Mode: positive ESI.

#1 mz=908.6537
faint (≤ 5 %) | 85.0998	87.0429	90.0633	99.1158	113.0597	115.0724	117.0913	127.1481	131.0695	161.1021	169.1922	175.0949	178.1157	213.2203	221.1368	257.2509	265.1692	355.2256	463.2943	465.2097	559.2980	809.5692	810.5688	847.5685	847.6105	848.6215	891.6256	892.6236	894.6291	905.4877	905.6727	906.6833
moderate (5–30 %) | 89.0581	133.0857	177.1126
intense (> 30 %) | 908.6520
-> Precursor loses NH3 to 891.6256. Low-mass fragments fit 133.0857 C6H13O3+, 127.1481 C9H19+, 117.0913 C6H13O2+, 113.0597 C6H9O2+. Often a marker: 133.0857 (polyethylene glycol unit); isomers are possible. Formula: undetermined. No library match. Retention time: 380 s.

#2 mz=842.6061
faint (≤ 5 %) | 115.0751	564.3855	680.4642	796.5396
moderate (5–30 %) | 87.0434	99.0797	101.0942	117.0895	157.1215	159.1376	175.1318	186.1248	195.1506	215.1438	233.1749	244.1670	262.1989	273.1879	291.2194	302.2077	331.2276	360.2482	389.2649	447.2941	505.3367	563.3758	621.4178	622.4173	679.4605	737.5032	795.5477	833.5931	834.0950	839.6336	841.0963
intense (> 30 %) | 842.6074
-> Low-mass fragments fit 159.1376 C9H19O2+, 115.0751 C6H11O2+, 87.0434 C4H7O2+. Formula: undetermined. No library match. Retention time: 519 s.

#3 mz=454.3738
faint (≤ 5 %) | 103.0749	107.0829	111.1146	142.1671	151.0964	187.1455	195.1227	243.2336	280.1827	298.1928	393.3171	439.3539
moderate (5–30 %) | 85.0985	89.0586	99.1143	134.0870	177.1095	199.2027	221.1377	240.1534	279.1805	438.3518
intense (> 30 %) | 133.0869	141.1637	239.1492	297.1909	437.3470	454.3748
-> Best ion formula, uncertain: C23H52NO7+. This ion alone may not settle the call. Retention time: 364 s.
Peak assignments: 89.0586: C4H9O2+; 141.1637: C10H21+; 221.1377: C10H21O5+; 239.1492: C10H23O6+; 297.1909: C13H29O7+; 437.3470: C23H49O7+; 454.3748: precursor

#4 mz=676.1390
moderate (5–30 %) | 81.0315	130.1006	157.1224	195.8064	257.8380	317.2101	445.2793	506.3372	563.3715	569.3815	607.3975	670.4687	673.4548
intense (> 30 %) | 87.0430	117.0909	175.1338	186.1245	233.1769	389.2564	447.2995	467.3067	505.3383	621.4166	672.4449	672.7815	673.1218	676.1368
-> Low-mass fragments fit 157.1224 C9H17O2+, 117.0909 C6H13O2+. Formula: undetermined. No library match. Retention time: 556 s.

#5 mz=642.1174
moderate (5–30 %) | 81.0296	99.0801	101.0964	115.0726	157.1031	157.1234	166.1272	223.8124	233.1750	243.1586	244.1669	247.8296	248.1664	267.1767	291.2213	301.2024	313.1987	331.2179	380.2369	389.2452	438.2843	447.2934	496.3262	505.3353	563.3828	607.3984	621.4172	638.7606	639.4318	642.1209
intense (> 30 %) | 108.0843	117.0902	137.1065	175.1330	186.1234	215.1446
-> Low-mass fragments fit 137.1065 C8H13N2+, 101.0964 C6H13O+. Formula: undetermined. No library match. Retention time: 547 s.

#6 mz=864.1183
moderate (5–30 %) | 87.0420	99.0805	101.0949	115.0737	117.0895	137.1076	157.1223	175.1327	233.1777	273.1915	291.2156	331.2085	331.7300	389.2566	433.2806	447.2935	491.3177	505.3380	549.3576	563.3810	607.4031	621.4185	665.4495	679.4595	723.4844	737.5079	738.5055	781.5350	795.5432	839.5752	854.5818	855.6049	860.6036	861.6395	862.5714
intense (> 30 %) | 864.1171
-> Low-mass fragments fit 157.1223 C9H17O2+, 137.1076 C8H13N2+, 99.0805 C6H11O+. Formula: undetermined. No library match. Retention time: 515 s.

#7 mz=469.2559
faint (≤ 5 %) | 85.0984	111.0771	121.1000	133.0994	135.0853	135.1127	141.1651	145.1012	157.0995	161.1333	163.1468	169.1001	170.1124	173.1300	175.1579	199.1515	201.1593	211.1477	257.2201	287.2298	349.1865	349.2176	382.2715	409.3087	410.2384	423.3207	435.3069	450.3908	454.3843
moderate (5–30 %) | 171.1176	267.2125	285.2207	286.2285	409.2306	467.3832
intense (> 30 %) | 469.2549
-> Low-mass fragments fit 145.1012 C11H13+, 135.1127 C5H15N2O2+. Formula: undetermined. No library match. Retention time: 395 s.

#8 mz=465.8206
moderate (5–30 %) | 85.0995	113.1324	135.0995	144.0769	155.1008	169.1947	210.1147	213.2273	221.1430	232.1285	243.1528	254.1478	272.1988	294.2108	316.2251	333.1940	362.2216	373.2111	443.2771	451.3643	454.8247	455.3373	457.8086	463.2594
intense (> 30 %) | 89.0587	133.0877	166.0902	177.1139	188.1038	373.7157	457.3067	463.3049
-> Low-mass fragments fit 169.1947 C12H25+, 113.1324 C8H17+. Formula: undetermined. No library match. Retention time: 380 s.

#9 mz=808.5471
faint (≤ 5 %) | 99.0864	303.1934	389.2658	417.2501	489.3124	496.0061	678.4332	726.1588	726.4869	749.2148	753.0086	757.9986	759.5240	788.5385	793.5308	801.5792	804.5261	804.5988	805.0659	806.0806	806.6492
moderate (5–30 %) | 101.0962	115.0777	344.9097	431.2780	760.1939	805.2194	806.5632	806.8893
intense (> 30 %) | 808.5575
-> Precursor loses HF to 788.5385. Low-mass fragments fit 101.0962 C6H13O+. Formula: undetermined. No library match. Retention time: 627 s.

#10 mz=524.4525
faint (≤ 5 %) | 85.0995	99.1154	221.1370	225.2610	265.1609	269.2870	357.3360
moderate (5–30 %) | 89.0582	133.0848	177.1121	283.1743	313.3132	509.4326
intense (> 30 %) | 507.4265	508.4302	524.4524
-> Tentatively CCCCCCCCCCCCCCCCOCCOCCOCCOCCOCCOCCO or a related isomer (C28H58O7, [M+NH4]+). Likely class: Organooxygen compounds. Retention time: 466 s.
Ranked candidates for C28H58O7 [M+NH4]+: 0.51 CCCCCCCCCCCCCCCCOCCOCCOCCOCCOCCOCCO; 0.49 something else
Peak assignments: 283.1743: C12H27O7+; 507.4265: C28H59O7+; 524.4524: precursor

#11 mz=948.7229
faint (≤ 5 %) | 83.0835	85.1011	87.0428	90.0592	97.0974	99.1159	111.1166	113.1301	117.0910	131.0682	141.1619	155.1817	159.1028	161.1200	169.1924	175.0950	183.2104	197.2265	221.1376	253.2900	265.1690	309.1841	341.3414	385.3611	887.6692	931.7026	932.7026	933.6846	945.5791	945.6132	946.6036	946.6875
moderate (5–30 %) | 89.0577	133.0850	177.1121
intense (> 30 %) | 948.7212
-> Best ion formula, uncertain: C48H102NO16+. This ion alone may not settle the call. Retention time: 488 s.
Peak assignments: 85.1011: C6H13+; 99.1159: C7H15+; 111.1166: C8H15+; 117.0910: C6H13O2+; 133.0850: C6H13O3+; 177.1121: C8H17O4+; 183.2104: C13H27+; 197.2265: C14H29+; 221.1376: C10H21O5+; 309.1841: C21H25O2+; 341.3414: C22H45O2+; 948.7212: precursor

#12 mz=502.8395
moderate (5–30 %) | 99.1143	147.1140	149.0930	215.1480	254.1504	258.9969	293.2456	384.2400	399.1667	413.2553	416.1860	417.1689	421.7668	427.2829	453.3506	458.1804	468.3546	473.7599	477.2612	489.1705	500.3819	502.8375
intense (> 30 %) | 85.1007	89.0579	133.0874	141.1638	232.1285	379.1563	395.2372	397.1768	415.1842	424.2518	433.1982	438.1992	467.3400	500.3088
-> Low-mass fragments fit 141.1638 C10H21+, 85.1007 C6H13+. Formula: undetermined. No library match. Retention time: 360 s.

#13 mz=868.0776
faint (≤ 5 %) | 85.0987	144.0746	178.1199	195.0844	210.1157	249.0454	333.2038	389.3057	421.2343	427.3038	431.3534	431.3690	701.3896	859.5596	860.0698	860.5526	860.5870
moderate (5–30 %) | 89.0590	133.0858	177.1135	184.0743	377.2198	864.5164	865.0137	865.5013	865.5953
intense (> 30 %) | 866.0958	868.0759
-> Low-mass fragments fit 133.0858 C6H13O3+, 89.0590 C4H9O2+. Often a marker: 133.0858 (polyethylene glycol unit), 89.0590 (polyethylene glycol unit); isomers are possible. Formula: undetermined. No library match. Retention time: 434 s.

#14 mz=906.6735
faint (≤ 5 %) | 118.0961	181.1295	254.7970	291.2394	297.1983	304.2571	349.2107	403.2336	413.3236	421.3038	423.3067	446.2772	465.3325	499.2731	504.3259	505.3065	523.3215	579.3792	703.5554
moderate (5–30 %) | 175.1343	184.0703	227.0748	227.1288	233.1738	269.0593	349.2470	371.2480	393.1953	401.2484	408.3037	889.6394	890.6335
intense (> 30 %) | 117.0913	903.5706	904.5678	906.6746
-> Best ion formula, uncertain: C45H96NO16+. This ion alone may not settle the call. Retention time: 370 s.

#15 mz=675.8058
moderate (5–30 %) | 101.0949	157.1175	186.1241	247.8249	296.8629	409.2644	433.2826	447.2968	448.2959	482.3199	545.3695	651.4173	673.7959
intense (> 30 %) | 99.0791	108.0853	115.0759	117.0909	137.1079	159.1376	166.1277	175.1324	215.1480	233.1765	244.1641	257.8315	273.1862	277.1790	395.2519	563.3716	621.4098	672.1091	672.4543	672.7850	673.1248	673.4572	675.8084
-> Low-mass fragments fit 159.1376 C9H19O2+, 117.0909 C6H13O2+, 115.0759 C6H11O2+. Formula: undetermined. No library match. Retention time: 555 s.
